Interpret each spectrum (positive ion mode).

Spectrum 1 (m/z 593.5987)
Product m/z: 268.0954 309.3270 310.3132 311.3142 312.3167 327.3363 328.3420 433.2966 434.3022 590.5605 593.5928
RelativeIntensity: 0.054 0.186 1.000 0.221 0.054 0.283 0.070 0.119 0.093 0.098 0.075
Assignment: Ion formula C38H77N2O2+; adduct and structure open. A better scan would help confirm this. It comes off at 633 s.

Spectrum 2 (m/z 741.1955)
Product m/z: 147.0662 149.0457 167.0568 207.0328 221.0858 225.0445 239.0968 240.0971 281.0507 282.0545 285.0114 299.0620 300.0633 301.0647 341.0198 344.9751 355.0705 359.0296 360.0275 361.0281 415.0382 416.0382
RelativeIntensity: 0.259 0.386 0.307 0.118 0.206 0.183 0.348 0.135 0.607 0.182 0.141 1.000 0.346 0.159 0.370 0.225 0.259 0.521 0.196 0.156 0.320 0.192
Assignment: Small ions: 167.0568 C6H7N4O2+, 149.0457 C6H5N4O+. It comes off at 609 s.

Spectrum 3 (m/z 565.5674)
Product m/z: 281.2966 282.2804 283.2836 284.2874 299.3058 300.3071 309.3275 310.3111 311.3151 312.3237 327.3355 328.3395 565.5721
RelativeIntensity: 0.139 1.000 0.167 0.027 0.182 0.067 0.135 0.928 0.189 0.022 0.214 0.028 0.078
annotation: - [C18H36NO+] - - [C18H39N2O+] - [C20H41N2+] [C20H40NO+] - - - - [precursor]
Assignment: [M+H]+ of C36H72N2O2; probably N-[2-(hexadecanoylamino)ethyl]octadecanamide, CCCCCCCCCCCCCCCCCC(=O)NCCNC(=O)CCCCCCCCCCCCCCC or a near isomer. Likely class: Fatty Acyls. It comes off at 649 s.
Chance of each structure for C36H72N2O2 [M+H]+: N-[2-(hexadecanoylamino)ethyl]octadecanamide, CCCCCCCCCCCCCCCCCC(=O)NCCNC(=O)CCCCCCCCCCCCCCC, p=0.73 | other, p=0.27

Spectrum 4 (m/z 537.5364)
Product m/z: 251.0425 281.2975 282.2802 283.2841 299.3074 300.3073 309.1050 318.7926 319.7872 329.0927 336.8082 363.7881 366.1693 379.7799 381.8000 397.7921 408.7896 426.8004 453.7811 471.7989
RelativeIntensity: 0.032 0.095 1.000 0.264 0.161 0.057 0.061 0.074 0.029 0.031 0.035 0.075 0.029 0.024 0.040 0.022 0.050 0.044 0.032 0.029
annotation: - - [C18H36NO+] - - - - - - - - - - - - - - - - -
Assignment: Tentatively N-[2-(hexadecanoylamino)ethyl]hexadecanamide, CCCCCCCCCCCCCCCC(=O)NCCNC(=O)CCCCCCCCCCCCCCC or a related isomer (C34H68N2O2, [M+H]+). Likely class: Fatty Acyls. It comes off at 616 s.
Chance of each structure for C34H68N2O2 [M+H]+: N-[2-(hexadecanoylamino)ethyl]hexadecanamide, CCCCCCCCCCCCCCCC(=O)NCCNC(=O)CCCCCCCCCCCCCCC, p=0.65 | other, p=0.35

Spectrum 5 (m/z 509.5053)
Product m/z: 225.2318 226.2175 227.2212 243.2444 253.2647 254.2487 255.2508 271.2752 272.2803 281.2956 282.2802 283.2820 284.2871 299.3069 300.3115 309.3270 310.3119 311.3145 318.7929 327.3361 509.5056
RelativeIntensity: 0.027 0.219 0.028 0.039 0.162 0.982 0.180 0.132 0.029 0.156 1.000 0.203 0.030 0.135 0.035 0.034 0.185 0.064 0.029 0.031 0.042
annotation: - [C14H28NO+] - - [C16H33N2+] [C16H32NO+] - [C16H35N2O+] - [C18H37N2+] [C18H36NO+] - - [C18H39N2O+] - - - - - - [precursor]
Assignment: Tentatively N-[2-(tetradecanoylamino)ethyl]hexadecanamide, CCCCCCCCCCCCCCCC(=O)NCCNC(=O)CCCCCCCCCCCCC or a related isomer (C32H64N2O2, [M+H]+). Likely class: Fatty Acyls. It comes off at 653 s.
Chance of each structure for C32H64N2O2 [M+H]+: N-[2-(tetradecanoylamino)ethyl]hexadecanamide, CCCCCCCCCCCCCCCC(=O)NCCNC(=O)CCCCCCCCCCCCC, p=0.50 | other, p=0.50

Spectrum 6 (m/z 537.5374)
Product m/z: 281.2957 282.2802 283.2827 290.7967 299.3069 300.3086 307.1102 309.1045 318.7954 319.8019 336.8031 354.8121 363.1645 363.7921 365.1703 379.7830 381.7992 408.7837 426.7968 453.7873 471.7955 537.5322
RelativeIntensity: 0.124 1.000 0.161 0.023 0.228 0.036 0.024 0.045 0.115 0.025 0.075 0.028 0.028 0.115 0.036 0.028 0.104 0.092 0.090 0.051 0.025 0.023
annotation: [C18H37N2+] [C18H36NO+] - - [C18H39N2O+] - - - - - - - - - - - - - - - - [precursor]
Assignment: Tentatively N-[2-(hexadecanoylamino)ethyl]hexadecanamide, CCCCCCCCCCCCCCCC(=O)NCCNC(=O)CCCCCCCCCCCCCCC or a related isomer (C34H68N2O2, [M+H]+). Likely class: Fatty Acyls. A better scan would help confirm this. It comes off at 646 s.
Chance of each structure for C34H68N2O2 [M+H]+: N-[2-(hexadecanoylamino)ethyl]hexadecanamide, CCCCCCCCCCCCCCCC(=O)NCCNC(=O)CCCCCCCCCCCCCCC, p=0.68 | other, p=0.32

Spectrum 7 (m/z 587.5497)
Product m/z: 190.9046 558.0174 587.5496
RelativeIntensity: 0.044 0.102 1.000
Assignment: Ion formula C36H72N2NaO2+; adduct and structure open. Another ion of the same compound would help confirm this. It comes off at 616 s.

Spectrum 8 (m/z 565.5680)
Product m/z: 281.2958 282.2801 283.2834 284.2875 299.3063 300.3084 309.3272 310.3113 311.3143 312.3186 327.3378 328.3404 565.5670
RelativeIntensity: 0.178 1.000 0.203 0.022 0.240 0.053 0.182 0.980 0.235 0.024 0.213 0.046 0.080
annotation: [C18H37N2+] [C18H36NO+] - - [C18H39N2O+] - [C20H41N2+] [C20H40NO+] - - [C20H43N2O+] - [precursor]
Assignment: [M+H]+ of C36H72N2O2; probably N-[2-(hexadecanoylamino)ethyl]octadecanamide, CCCCCCCCCCCCCCCCCC(=O)NCCNC(=O)CCCCCCCCCCCCCCC or a near isomer. Likely class: Fatty Acyls. It comes off at 620 s.
Chance of each structure for C36H72N2O2 [M+H]+: N-[2-(hexadecanoylamino)ethyl]octadecanamide, CCCCCCCCCCCCCCCCCC(=O)NCCNC(=O)CCCCCCCCCCCCCCC, p=0.73 | other, p=0.27

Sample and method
Sample origin: Acinonyx jubatus
Instrument: maXis
Method: C18 positive ESI maXis
Health: healthy
Treatment: diet change to new meat diet
Material: feces
Time: Day 11
Data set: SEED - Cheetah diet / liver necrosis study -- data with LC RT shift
